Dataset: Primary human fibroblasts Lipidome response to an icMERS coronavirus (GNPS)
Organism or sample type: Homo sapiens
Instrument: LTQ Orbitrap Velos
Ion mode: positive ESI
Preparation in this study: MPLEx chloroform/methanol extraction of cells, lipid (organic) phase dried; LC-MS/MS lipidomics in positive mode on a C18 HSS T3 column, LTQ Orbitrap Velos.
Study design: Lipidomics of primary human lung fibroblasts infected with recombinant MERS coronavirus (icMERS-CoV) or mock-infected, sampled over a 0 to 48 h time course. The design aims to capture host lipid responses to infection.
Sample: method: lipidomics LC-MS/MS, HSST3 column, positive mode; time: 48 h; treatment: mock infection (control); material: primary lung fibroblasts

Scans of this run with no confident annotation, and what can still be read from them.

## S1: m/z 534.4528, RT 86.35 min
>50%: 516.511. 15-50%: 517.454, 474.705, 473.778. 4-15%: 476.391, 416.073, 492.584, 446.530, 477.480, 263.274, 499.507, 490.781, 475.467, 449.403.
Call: Best ion formula, uncertain: C33H60NO4+. This scan alone may not settle the call.

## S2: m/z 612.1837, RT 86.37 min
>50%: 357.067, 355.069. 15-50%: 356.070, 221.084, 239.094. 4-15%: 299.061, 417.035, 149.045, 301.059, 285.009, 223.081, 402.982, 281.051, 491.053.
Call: Reads as siloxane background ion. This scan alone may not settle the call.

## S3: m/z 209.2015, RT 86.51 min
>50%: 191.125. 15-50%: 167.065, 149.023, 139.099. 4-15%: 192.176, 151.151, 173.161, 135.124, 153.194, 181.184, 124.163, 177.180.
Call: Composition C13H25N2+; not identified further. This scan alone may not settle the call. Much of the strong signal is not assigned to this ion.

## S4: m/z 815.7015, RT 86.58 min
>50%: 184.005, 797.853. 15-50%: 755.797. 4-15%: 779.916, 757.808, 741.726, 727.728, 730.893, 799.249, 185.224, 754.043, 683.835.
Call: Best ion formula, uncertain: C47H96N2O6P+. This scan alone may not settle the call.

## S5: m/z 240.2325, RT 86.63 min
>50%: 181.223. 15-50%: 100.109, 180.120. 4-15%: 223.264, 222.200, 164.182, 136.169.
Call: Best ion formula, uncertain: C15H30NO+. This scan alone may not settle the call. Much of the strong signal is not assigned to this ion.

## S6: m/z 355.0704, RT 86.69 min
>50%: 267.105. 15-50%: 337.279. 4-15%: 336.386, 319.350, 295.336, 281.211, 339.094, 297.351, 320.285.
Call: Reads as siloxane background ion. This scan alone may not settle the call.

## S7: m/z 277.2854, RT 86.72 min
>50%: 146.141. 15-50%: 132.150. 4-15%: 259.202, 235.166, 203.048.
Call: Low-mass fragments fit 146.141 C5H16N5+.

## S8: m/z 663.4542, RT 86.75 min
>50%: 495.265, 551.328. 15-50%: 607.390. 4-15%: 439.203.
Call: [M+H]+ of C42H63O4P; probably Tris(2,4-di-tert-butylphenyl)phosphate, CC(C)(C)c1ccc(OP(=O)(Oc2ccc(C(C)(C)C)cc2C(C)(C)C)Oc2ccc(C(C)(C)C)cc2C(C)(C)C)c(C(C)(C)C)c1 or a near isomer. Class: Organic phosphoric acids and derivatives.
Peak assignments: 607.390 C38H56O4P+ (loss of C4H8) | 551.328 C34H48O4P+ | 495.265 C30H40O4P+ | 439.203 C26H32O4P+
Candidates for C42H63O4P [M+H]+, with the chance of each: 0.49 Tris(2,4-di-tert-butylphenyl)phosphate, CC(C)(C)c1ccc(OP(=O)(Oc2ccc(C(C)(C)C)cc2C(C)(C)C)Oc2ccc(C(C)(C)C)cc2C(C)(C)C)c(C(C)(C)C)c1 | 0.04 tris(3,5-ditert-butylphenyl) phosphate, CC(C)(C)c1cc(OP(=O)(Oc2cc(C(C)(C)C)cc(C(C)(C)C)c2)Oc2cc(C(C)(C)C)cc(C(C)(C)C)c2)cc(C(C)(C)C)c1 | 0.47 other

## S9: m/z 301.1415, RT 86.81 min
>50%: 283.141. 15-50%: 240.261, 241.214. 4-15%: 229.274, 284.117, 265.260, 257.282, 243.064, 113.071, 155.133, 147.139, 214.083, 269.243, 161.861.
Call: Neutral losses: NH3 to 284.117. Low-mass fragments fit 147.139 C8H19O2+.

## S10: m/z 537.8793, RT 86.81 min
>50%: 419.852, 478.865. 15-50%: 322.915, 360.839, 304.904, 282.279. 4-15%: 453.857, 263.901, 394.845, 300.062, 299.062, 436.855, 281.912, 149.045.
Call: Reads as inorganic or metal-containing ion.

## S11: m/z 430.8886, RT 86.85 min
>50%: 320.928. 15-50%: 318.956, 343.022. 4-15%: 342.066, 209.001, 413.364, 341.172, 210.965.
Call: Reads as inorganic or metal-containing ion. This scan alone may not settle the call.

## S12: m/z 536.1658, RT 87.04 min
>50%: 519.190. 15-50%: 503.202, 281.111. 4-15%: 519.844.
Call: Reads as siloxane background ion. This scan alone may not settle the call.

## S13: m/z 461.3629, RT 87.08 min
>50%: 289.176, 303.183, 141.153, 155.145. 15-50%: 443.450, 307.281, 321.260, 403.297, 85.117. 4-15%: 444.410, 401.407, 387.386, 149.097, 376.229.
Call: Best ion formula, uncertain: C29H49O4+. This scan alone may not settle the call. Much of the strong signal is not assigned to this ion.

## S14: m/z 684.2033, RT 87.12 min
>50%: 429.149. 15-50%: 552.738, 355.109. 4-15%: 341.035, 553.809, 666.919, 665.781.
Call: Reads as siloxane background ion. This scan alone may not settle the call.

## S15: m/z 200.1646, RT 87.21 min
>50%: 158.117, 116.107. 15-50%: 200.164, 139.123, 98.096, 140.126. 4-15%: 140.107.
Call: Ion C11H22NO2+, likely [M+H]+ of C11H21NO2; structure open.
Peak assignments: 200.164 C11H22NO2+ (precursor) | 158.117 C8H16NO2+ (loss of C3H6) | 140.107 C8H14NO+ (loss of C3H8O) | 116.107 C6H14NO+ (loss of C5H8O) | 98.096 C6H12N+

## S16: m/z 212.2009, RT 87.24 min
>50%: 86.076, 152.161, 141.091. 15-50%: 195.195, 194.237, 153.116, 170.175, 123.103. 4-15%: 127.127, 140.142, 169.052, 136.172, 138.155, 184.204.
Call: Best ion formula, uncertain: C13H26NO+. This scan alone may not settle the call. Much of the strong signal is not assigned to this ion.

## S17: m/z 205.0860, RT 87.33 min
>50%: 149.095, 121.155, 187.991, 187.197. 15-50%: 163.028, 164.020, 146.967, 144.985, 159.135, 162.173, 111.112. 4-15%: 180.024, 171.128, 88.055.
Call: Best ion formula, uncertain: C12H13O3+. This scan alone may not settle the call. Much of the strong signal is not assigned to this ion.

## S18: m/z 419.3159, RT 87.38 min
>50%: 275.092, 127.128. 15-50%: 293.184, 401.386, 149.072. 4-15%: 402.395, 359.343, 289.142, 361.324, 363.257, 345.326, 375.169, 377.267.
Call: Best ion formula, uncertain: C26H43O4+. This scan alone may not settle the call. Much of the strong signal is not assigned to this ion.

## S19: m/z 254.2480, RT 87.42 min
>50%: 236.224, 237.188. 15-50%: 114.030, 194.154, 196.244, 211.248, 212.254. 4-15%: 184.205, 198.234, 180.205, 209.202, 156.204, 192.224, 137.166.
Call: Best ion formula, uncertain: C16H32NO+. This scan alone may not settle the call. Much of the strong signal is not assigned to this ion.

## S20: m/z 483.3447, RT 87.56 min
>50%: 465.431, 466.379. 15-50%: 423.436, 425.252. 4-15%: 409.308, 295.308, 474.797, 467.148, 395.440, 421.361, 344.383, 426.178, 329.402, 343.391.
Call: Best ion formula, uncertain: C29H48NaO4+. This ion alone may not settle the call.

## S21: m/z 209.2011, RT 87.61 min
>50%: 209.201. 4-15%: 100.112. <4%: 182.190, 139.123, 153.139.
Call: Ion C13H25N2+, likely [M+H]+ of C13H24N2; structure open.
Peak assignments: 209.201 C13H25N2+ (precursor) | 182.190 C12H24N+ (loss of HCN) | 153.139 C9H17N2+ (loss of C4H8) | 139.123 C8H15N2+ (loss of C5H10) | 100.112 C6H14N+

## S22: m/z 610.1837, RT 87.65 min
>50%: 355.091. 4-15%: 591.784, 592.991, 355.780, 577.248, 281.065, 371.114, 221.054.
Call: Reads as siloxane background ion. This scan alone may not settle the call.

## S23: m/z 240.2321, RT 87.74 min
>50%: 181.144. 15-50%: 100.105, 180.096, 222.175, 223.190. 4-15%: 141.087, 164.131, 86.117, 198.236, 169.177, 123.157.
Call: Best ion formula, uncertain: C15H30NO+. This scan alone may not settle the call. Much of the strong signal is not assigned to this ion.

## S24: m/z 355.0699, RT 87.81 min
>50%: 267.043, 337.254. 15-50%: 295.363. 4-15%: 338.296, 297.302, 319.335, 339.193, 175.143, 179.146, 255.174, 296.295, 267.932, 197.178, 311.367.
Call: Reads as siloxane background ion. This scan alone may not settle the call.

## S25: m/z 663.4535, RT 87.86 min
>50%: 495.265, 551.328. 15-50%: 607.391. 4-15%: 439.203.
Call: [M+H]+ of C42H63O4P; probably Tris(2,4-di-tert-butylphenyl)phosphate, CC(C)(C)c1ccc(OP(=O)(Oc2ccc(C(C)(C)C)cc2C(C)(C)C)Oc2ccc(C(C)(C)C)cc2C(C)(C)C)c(C(C)(C)C)c1 or a near isomer.
Peak assignments: 607.391 C38H56O4P+ (loss of C4H8) | 551.328 C34H48O4P+ | 495.265 C30H40O4P+ | 439.203 C26H32O4P+
Candidates for C42H63O4P [M+H]+, with the chance of each: 0.49 Tris(2,4-di-tert-butylphenyl)phosphate, CC(C)(C)c1ccc(OP(=O)(Oc2ccc(C(C)(C)C)cc2C(C)(C)C)Oc2ccc(C(C)(C)C)cc2C(C)(C)C)c(C(C)(C)C)c1 | 0.04 tris(3,5-ditert-butylphenyl) phosphate, CC(C)(C)c1cc(OP(=O)(Oc2cc(C(C)(C)C)cc(C(C)(C)C)c2)Oc2cc(C(C)(C)C)cc(C(C)(C)C)c2)cc(C(C)(C)C)c1 | 0.47 other

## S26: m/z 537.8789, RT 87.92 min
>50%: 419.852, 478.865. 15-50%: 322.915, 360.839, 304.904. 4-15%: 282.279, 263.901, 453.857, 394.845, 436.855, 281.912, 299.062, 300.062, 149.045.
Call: Reads as inorganic or metal-containing ion.

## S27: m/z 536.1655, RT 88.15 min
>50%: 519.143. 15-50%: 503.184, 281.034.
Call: Reads as siloxane background ion. This scan alone may not settle the call.

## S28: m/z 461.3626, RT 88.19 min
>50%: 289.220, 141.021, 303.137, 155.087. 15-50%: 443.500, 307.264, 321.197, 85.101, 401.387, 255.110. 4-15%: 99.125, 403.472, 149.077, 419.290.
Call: Best ion formula, uncertain: C29H49O4+. This scan alone may not settle the call. Much of the strong signal is not assigned to this ion.

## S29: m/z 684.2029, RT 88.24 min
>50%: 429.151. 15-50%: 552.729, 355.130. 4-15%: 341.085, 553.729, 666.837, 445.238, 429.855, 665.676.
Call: Reads as siloxane background ion. This scan alone may not settle the call.
